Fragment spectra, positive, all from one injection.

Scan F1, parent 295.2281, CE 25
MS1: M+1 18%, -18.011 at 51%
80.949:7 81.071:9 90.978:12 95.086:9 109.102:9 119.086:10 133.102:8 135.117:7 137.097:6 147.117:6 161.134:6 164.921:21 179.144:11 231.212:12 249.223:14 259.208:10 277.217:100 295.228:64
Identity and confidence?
Neutral losses: CH2O2 to 249.223, CH2O2 + H2O to 231.212. Composition C18H31O3+; not identified further. Eluted at 722 s.

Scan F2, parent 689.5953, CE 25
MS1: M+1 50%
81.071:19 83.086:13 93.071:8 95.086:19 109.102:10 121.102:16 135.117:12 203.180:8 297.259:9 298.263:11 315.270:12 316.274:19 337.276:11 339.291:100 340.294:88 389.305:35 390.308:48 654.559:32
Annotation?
Neutral losses: H2O + NH3 to 654.559. Tentative composition C43H78NO5+. The selected precursor is its M+1 isotope peak. Eluted at 729 s.

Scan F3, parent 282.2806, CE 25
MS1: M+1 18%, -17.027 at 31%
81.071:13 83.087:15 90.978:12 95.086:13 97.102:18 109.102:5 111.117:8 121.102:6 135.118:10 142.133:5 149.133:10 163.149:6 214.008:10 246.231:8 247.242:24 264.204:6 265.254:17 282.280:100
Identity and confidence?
Composition C18H36NO+; not identified further. Eluted at 725 s.

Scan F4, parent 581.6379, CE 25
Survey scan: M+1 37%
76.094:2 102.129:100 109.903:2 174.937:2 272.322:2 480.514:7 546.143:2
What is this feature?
By mass alone: 102.129 C6H16N+. Formula candidates: C38H81N2O+ 0.23. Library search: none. Eluted at 725 s.

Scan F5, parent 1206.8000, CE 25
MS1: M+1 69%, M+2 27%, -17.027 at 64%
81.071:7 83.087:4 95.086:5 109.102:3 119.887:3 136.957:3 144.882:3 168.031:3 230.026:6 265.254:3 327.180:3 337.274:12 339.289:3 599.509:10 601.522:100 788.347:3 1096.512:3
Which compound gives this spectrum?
Tentative composition C63H118NO16P2+. Another ion of the same compound would help confirm this. Some main peaks are unassigned, so the spectrum may be mixed. Eluted at 725 s.

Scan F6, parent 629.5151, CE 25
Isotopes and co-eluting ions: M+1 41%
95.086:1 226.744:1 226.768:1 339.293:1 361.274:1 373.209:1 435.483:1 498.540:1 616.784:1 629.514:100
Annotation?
Composition C38H70NaO5+; not identified further. This scan alone may not settle the call. Eluted at 717 s.

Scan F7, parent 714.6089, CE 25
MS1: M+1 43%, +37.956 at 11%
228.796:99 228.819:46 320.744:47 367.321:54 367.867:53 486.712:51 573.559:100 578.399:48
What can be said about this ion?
Composition C45H80NO5+; not identified further. This scan alone may not settle the call. Some main peaks are unassigned, so the spectrum may be mixed. Eluted at 726 s.

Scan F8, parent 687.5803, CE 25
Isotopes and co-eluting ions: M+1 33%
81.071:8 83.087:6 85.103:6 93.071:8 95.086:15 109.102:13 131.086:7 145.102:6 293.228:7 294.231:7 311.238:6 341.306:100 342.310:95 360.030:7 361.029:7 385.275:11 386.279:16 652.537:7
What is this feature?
Composition C43H76NO5+; not identified further. The selected precursor is its M+1 isotope peak. Eluted at 724 s.

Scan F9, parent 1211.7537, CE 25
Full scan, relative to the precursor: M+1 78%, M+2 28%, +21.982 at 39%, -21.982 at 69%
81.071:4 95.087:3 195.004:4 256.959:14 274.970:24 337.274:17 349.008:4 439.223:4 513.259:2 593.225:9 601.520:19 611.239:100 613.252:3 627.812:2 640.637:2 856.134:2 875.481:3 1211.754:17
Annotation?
Tentative composition C63H114NaO16P2+. Another ion of the same compound would help confirm this. Some main peaks are unassigned, so the spectrum may be mixed. Eluted at 727 s.

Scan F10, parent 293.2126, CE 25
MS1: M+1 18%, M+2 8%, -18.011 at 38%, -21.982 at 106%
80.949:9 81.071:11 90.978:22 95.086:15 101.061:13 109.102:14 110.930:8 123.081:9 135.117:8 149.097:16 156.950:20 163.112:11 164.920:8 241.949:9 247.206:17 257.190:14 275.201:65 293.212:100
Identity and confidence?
By mass alone: 109.102 C8H13+, 101.061 C5H9O2+, 95.086 C7H11+, 81.071 C6H9+. Formula: undetermined. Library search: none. Eluted at 723 s.

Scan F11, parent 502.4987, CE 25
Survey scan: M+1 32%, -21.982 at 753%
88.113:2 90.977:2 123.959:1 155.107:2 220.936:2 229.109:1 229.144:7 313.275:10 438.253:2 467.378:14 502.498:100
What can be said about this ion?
Composition C32H65NNaO+; not identified further. Another ion of the same compound would help confirm this. Eluted at 727 s.

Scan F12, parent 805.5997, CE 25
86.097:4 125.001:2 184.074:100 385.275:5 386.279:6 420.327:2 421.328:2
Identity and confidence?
Tentative composition C47H83NO7P+. The selected precursor is its M+1 isotope peak. Confidence 0.90. The spectrum may be mixed. Eluted at 716 s.

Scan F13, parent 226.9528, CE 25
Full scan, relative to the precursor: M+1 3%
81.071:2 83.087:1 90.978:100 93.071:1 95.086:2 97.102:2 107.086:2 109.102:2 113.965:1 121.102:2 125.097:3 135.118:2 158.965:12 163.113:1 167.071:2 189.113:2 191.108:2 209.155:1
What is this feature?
Reads as salt cluster ion (C3HO4F3Na3+). Confidence 0.97. Eluted at 728 s.

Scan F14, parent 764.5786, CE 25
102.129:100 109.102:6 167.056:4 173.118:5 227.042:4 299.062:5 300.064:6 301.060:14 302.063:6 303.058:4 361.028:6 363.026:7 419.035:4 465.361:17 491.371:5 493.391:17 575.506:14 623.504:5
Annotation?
By mass alone: 109.102 C8H13+, 102.129 C6H16N+. Formula: undetermined. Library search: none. The spectrum may be mixed. Eluted at 731 s.

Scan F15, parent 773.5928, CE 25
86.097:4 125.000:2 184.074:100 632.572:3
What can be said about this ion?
Likely the lipid PE 38:2 (C43H82NO8P, [M+H]+). The selected precursor is its M+1 isotope peak. Confidence 0.85. The spectrum may be mixed. Eluted at 716 s.

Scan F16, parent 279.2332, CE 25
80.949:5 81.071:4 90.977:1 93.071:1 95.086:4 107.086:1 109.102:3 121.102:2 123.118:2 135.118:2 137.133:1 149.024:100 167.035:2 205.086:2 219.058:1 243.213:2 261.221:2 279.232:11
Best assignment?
Composition C18H31O2+; not identified further. Some main peaks are unassigned, so the spectrum may be mixed. The spectrum may be mixed. Eluted at 732 s.

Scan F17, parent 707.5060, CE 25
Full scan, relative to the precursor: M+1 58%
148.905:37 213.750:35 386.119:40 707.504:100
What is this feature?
Tentative composition C43H72KO5+. Another ion of the same compound would help confirm this. Eluted at 724 s.

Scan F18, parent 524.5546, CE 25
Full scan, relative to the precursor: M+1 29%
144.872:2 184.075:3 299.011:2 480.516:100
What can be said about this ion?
Likely inorganic or metal-containing ion. Confidence 0.65. Eluted at 726 s.

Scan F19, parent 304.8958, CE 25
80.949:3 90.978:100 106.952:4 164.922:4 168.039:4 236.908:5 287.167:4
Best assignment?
Likely inorganic or metal-containing ion. This scan alone may not settle the call. Confidence 0.78. Eluted at 733 s.

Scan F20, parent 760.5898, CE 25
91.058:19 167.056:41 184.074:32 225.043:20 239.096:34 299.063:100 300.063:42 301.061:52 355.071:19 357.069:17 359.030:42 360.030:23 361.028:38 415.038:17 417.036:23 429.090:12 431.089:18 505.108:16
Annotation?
Tentative composition C42H83NO8P+. The spectrum may be mixed. Eluted at 733 s.

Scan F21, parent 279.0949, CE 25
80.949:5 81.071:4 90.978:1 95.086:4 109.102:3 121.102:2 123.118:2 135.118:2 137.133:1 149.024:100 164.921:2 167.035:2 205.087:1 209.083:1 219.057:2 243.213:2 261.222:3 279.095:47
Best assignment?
Composition C18H16OP+; not identified further. Some main peaks are unassigned, so the spectrum may be mixed. The spectrum may be mixed. Eluted at 730 s.

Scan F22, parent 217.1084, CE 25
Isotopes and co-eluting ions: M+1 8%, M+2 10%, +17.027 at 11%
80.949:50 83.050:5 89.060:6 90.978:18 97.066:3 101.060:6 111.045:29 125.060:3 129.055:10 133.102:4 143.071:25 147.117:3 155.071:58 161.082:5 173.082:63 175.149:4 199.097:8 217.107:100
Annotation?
By mass alone: 129.055 C6H9O3+, 111.045 C6H7O2+, 101.060 C5H9O2+, 89.060 C4H9O2+, 83.050 C5H7O+. Formula: undetermined. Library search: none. Eluted at 728 s.

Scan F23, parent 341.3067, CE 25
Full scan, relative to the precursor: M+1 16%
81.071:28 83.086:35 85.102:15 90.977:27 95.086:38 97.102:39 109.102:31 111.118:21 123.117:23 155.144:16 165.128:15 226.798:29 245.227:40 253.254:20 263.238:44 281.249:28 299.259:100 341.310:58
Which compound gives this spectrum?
By mass alone: 109.102 C8H13+, 97.102 C7H13+, 95.086 C7H11+, 83.086 C6H11+, 81.071 C6H9+. Formula: undetermined. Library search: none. Eluted at 733 s.

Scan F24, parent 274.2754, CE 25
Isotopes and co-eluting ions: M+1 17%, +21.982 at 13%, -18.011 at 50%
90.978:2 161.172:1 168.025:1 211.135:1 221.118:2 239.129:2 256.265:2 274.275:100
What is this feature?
Neutral losses: H2O to 256.265. Composition C16H36NO2+; not identified further. Eluted at 719 s.

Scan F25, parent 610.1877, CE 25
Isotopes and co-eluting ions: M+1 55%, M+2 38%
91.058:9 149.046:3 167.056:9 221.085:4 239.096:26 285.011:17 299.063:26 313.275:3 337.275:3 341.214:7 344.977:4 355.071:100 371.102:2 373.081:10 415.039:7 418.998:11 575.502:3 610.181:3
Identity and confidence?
Likely siloxane background ion. Confidence 0.95. Eluted at 721 s.

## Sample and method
Source: Mus musculus
Instrument: Thermo Q Exactive Plus Orbitrap
Treatment: high-fat diet
Genotype: wild type
Method: positive mode, reversed phase C18
Time: 16 weeks
Material: liver
Sample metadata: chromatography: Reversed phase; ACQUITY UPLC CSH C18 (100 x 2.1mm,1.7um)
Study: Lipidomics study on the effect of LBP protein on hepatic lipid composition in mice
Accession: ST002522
